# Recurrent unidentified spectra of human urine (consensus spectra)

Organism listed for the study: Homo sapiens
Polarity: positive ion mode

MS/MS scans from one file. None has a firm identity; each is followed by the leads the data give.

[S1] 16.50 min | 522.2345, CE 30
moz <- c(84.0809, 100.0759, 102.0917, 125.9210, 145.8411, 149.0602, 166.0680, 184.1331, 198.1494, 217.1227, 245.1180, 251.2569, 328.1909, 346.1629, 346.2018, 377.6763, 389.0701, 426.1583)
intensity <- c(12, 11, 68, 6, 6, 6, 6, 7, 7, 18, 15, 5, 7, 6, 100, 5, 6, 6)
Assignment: Ion formula probably C26H36NO10+.
Annotated peaks: 346.2018 C20H28NO4+; 328.1909 C20H26NO3+; 245.1180 C15H17O3+; 217.1227 C14H17O2+; 198.1494 C11H20NO2+; 184.1331 C10H18NO2+; 149.0602 C9H9O2+; 102.0917 C5H12NO+; 100.0759 C5H10NO+; 84.0809 C5H10N+

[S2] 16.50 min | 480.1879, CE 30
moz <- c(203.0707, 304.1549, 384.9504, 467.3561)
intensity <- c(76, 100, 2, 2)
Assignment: Neutral losses: C6H8O6 to 304.1549. Ranked ion formulas (unconfirmed): C24H34NO5S2+, score 0.24; C23H30NO10+, score 0.21.

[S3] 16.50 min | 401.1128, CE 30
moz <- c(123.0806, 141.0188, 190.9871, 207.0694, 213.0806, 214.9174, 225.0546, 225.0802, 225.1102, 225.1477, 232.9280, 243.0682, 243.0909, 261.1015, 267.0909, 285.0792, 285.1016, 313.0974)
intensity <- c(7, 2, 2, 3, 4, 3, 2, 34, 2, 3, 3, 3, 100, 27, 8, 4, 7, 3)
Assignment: Likely calcium adduct ion: CaC16H25O9+. This scan alone may not settle the call.
